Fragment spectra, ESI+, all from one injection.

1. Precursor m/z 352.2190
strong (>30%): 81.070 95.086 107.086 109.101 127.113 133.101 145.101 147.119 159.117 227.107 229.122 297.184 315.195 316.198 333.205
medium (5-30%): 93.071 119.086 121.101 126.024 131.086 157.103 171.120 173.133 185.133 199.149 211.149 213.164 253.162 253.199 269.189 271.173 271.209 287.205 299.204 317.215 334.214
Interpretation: Reads as calcium adduct ion (CaC15H38NO3S+). RT 3.2 min.

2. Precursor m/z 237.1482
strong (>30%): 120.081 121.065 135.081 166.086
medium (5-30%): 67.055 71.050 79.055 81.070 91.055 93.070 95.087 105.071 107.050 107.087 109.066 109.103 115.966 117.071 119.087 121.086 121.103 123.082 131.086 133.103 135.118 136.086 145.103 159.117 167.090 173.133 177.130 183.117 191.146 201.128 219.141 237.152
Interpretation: Precursor loses 2 H2O to 201.128, 3 H2O to 183.117, CH2O2 + H2O to 173.133. Fragments with one fitting formula: 173.133 C13H17+, 159.117 C12H15+, 135.118 C10H15+, 131.086 C10H11+, 95.087 C7H11+, 93.070 C7H9+, 91.055 C7H7+, 81.070 C6H9+, 79.055 C6H7+, 71.050 C4H7O+, 67.055 C5H7+. No confident formula. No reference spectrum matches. RT 3.1 min.

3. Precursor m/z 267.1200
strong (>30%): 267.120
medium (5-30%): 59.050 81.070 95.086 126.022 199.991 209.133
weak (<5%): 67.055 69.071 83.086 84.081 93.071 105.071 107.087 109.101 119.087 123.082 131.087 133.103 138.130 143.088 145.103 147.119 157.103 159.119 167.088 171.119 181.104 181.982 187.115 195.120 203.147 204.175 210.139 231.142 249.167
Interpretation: Fragments with one fitting formula: 109.101 C8H13+, 95.086 C7H11+, 93.071 C7H9+, 84.081 C5H10N+, 83.086 C6H11+, 81.070 C6H9+, 69.071 C5H9+, 67.055 C5H7+, 59.050 C3H7O+. No confident formula. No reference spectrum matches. RT 3.1 min.

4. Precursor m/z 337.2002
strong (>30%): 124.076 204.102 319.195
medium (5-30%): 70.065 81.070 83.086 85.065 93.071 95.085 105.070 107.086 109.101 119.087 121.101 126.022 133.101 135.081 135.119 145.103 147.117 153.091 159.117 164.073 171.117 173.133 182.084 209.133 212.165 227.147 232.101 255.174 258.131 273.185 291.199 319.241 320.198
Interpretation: Precursor loses CH2O2 + H2O to 273.185. Fragments with one fitting formula: 173.133 C13H17+, 171.117 C13H15+, 159.117 C12H15+, 147.117 C11H15+, 133.101 C10H13+, 121.101 C9H13+, 109.101 C8H13+, 107.086 C8H11+, 105.070 C8H9+, 95.085 C7H11+, 93.071 C7H9+, 83.086 C6H11+, 81.070 C6H9+, 70.065 C4H8N+. No confident formula. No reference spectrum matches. RT 3.1 min.

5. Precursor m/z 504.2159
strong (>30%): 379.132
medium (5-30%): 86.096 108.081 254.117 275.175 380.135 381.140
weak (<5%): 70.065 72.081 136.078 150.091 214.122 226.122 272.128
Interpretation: Fragments with one fitting formula: 108.081 C7H10N+, 86.096 C5H12N+. No confident formula. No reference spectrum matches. RT 3.2 min.

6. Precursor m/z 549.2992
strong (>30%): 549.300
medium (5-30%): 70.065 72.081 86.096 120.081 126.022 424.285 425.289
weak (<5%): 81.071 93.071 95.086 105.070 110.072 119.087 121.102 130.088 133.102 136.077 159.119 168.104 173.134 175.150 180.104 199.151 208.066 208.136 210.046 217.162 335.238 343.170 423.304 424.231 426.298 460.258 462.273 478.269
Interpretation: Fragments with one fitting formula: 173.134 C13H17+, 136.077 C8H10NO+, 121.102 C9H13+, 120.081 C8H10N+, 105.070 C8H9+, 93.071 C7H9+, 86.096 C5H12N+, 81.071 C6H9+, 72.081 C4H10N+, 70.065 C4H8N+. No confident formula. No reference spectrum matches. RT 3.2 min.

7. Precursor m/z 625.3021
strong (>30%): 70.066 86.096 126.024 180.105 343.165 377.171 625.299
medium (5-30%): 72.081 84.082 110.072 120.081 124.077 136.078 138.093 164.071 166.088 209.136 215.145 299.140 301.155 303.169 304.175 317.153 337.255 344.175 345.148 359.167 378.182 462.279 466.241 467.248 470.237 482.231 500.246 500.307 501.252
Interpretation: Fragments with one fitting formula: 120.081 C8H10N+, 86.096 C5H12N+, 84.082 C5H10N+, 72.081 C4H10N+, 70.066 C4H8N+. No confident formula. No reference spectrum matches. RT 3.2 min.

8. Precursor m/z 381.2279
strong (>30%): 147.117 [C11H15+] 175.112 [C12H15O+] 193.123 [C12H17O2+ (C9H16O4 lost)] 345.206 [C21H29O4+ (2 H2O lost)] 363.217 [C21H31O5+ (H2O lost)]
medium (5-30%): 70.065 81.070 [C6H9+] 86.096 91.055 [C7H7+] 93.070 [C7H9+] 95.085 [C7H11+] 105.070 [C8H9+] 107.086 [C8H11+] 119.086 [C9H11+] 121.101 [C9H13+] 124.076 126.022 131.086 [C10H11+] 133.101 [C10H13+] 148.120 157.103 159.119 160.075 167.107 [C10H15O2+] 176.115 178.086 194.126 228.048 236.139 283.173 301.184 327.196 [C21H27O3+ (3 H2O lost)] 346.207 347.190 364.218
weak (<5%): 360.216
Interpretation: C21H33O6+; most likely C21H32O6 as [M+H]+. No structure assigned. RT 3.1 min.

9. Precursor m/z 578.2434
strong (>30%): 126.022 [C2H8NO3S+] 319.242 [C24H31+] 337.252 [C24H33O+] 462.267 [C22H40NO9+ (C4H4S2 lost)] 463.271
medium (5-30%): 70.065 [C4H8N+] 72.081 [C4H10N+] 81.071 [C6H9+] 86.097 [C5H12N+] 95.085 [C7H11+] 107.087 [C8H11+] 119.086 [C9H11+] 120.066 [C4H10NO3+] 120.081 [C8H10N+] 133.101 [C10H13+] 145.101 [C11H13+] 147.117 [C11H15+] 157.103 159.117 [C12H15+] 171.117 [C13H15+] 183.117 [C14H15+] 185.133 [C14H17+] 199.148 [C15H19+] 208.064 [C7H14NO4S+] 209.133 [C16H17+] 211.149 [C16H19+] 213.164 [C16H21+] 225.164 [C17H21+] 227.143 [C16H19O+] 227.183 [C14H27S+] 229.158 [C16H21O+] 241.195 [C18H25+] 320.245 338.255 454.296 [C25H44NO4S+ (CO5S lost)] 464.268
Interpretation: [M+H-H2O]+ of C26H45NO10S2; a weak lead is 3-Sulfocholyltaurine, CC(CCC(=O)NCCS(=O)(=O)O)C1CCC2C3C(O)CC4CC(OS(=O)(=O)O)CCC4(C)C3CC(O)C12C or something close to it. Class: Steroids and steroid derivatives. RT 3.1 min.
Candidates, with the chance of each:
  3-Sulfocholyltaurine, CC(CCC(=O)NCCS(=O)(=O)O)C1CCC2C3C(O)CC4CC(OS(=O)(=O)O)CCC4(C)C3CC(O)C12C as [M+H-H2O]+, p=0.20
  CC(CCC(=O)NCCS(=O)(=O)O)C1CCC2C3C(OS(=O)(=O)O)CC4CC(O)CCC4(C)C3CC(O)C12C as [M+H-H2O]+, p=0.07
  CC(CCC(=O)NCCS(=O)(=O)O)C1CCC2C3C(O)C=C4CC(OS(=O)(=O)O)CCC4(C)C3CCC12C as [M+H]+, p=0.06
  something else, p=0.67

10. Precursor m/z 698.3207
strong (>30%): 450.169 451.173
medium (5-30%): 180.102 [C10H14NO2+] 225.138 271.143 283.143 284.150 285.157 301.154 303.169 325.154 408.158 452.170 [C25H26NO7+] 573.237 [C28H37N4O7S+ (C7H11NO lost)] 574.242 [C33H36NO8+ (C2H12N4S lost)] 698.321 [precursor]
weak (<5%): 122.096 132.081 257.165 [C16H21N2O+] 287.105 299.138 302.158 326.158 390.148 410.174 575.248
Interpretation: C35H48N5O8S+; most likely C35H47N5O8S as [M+H]+. No structure assigned. Class: Tetrapyrroles and derivatives. RT 3.2 min.

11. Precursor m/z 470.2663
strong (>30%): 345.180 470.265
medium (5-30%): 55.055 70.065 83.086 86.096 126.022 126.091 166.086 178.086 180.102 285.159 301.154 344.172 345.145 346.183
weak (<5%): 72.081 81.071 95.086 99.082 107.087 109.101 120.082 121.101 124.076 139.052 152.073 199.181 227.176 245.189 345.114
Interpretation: Fragments with one fitting formula: 86.096 C5H12N+, 83.086 C6H11+, 70.065 C4H8N+, 55.055 C4H7+. No confident formula. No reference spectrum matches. RT 3.2 min.

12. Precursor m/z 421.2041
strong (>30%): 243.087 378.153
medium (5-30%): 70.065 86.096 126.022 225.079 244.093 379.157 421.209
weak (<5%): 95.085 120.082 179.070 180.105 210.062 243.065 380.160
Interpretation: Fragments with one fitting formula: 86.096 C5H12N+, 70.065 C4H8N+. No confident formula. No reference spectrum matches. RT 3.1 min.

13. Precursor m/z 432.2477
strong (>30%): 86.096 [C5H12N+] 109.101 [C8H13+] 180.102 [C10H14NO2+] 193.097 [C10H13N2O2+] 263.175 [C15H23N2O2+ (C8H11NO3 lost)] 308.172 [C16H24N2O4+•] 432.249 [precursor]
medium (5-30%): 69.070 [C5H9+] 70.065 [C4H8N+] 81.071 [C6H9+] 95.086 [C7H11+] 99.080 [C6H11O+] 107.086 [C8H11+] 121.103 126.022 133.101 [C10H13+] 135.117 [C10H15+] 145.101 [C11H13+] 147.117 [C11H15+] 159.119 166.086 [C9H12NO2+] 168.102 [C9H14NO2+] 194.107 255.211 [C19H27+ (C4H7N3O5 lost)] 261.160 [C15H21N2O2+ (C8H13NO3 lost)] 271.205 [C19H27O+ (C4H7N3O4 lost)] 289.154 [C16H21N2O3+ (C7H13NO2 lost)] 291.169 [C16H23N2O3+ (C7H11NO2 lost)] 301.159 [C22H21O+ (CH13N3O4 lost)] 303.169 [C17H23N2O3+ (C6H11NO2 lost)] 307.165 [C16H23N2O4+ (C7H11NO lost)] 308.120 309.177 319.164 [C17H23N2O4+ (C6H11NO lost)] 414.174 415.322
Interpretation: Tentative composition C23H34N3O5+. Another ion of the same compound would help confirm this. RT 3.2 min.

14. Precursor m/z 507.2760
strong (>30%): 85.028 [C4H5O2+] 86.096 [C5H12N+] 126.022 [C2H8NO3S+] 221.154 [C14H21O2+] 382.267 507.274 [precursor]
medium (5-30%): 60.081 [C3H10N+] 67.055 [C5H7+] 70.066 [C4H8N+] 72.081 [C4H10N+] 81.070 [C6H9+] 93.070 [C7H9+] 95.086 [C7H11+] 97.066 [C6H9O+] 105.071 107.087 [C8H11+] 109.103 119.086 [C9H11+] 120.081 [C8H10N+] 121.101 [C9H13+] 123.080 [C8H11O+] 137.098 144.102 [C7H14NO2+] 147.119 159.119 161.133 [C12H17+] 162.115 175.148 [C13H19+] 180.102 [C10H14NO2+] 185.135 [C11H21S+] 203.143 [C14H19O+] 206.081 [C11H12NO3+] 222.161 [C14H22O2+•] 346.170 [C16H28NO5S+ (C7H15NO3 lost)] 381.135 [C14H25N2O8S+ (C9H18 lost)] 383.261
Interpretation: Tentative composition C23H43N2O8S+. RT 3.2 min.

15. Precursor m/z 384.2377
strong (>30%): 86.097 107.086 [C8H11+] 165.091 [C10H13O2+] 167.107 [C10H15O2+] 180.102 [C10H14NO2+] 275.168 285.184 [C19H25O2+ (CH9NO4 lost)] 315.195
medium (5-30%): 70.065 81.070 [C6H9+] 107.049 [C7H7O+] 109.103 116.071 119.086 [C9H11+] 120.081 121.101 [C9H13+] 124.076 126.022 131.086 [C10H11+] 145.101 [C11H13+] 147.080 [C10H11O+] 147.117 [C11H15+] 149.096 [C10H13O+] 199.149 [C15H19+ (C5H15NO6 lost)] 229.158 245.153 257.193 267.174 [C19H23O+ (CH11NO5 lost)] 269.189 [C19H25O+ (CH9NO5 lost)] 301.159 302.156 303.165 303.198 [C19H27O3+ (CH7NO3 lost)] 331.190 [C20H27O4+ (2 H2O + NH3 lost)] 333.206 349.200 [C20H29O5+ (H2O + NH3 lost)]
Interpretation: Tentative composition C20H34NO6+. This scan alone may not settle the call. RT 3.2 min.

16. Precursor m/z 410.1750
strong (>30%): 243.149 [C15H19N2O+ (C4H9NO4S lost)] 285.159 [C17H21N2O2+ (C2H7NO3S lost)]
medium (5-30%): 126.022 [C2H8NO3S+] 244.152 286.162 287.106 [C12H19N2O4S+ (C7H9NO lost)] 410.173 [precursor]
weak (<5%): 70.065 86.096 231.149
Interpretation: Tentative composition C19H28N3O5S+. RT 3.1 min.

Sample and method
Sample origin: Mus musculus
MS platform: Q-Exactive
Preparation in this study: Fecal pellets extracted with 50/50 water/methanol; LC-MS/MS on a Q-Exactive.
Sample metadata: material: feces; treatment: intermittent hypoxia (IHH); setting: In chamber; extract: 50/50 water/methanol; time: collection 6; latitude and longitude as deposited: 32.84 N, 117.26 W; cage: 1; medium: high-fat diet; genotype: LDLR knockout; dose: 8 weeks
Data set: Mouse Fecal Metabolites
Repository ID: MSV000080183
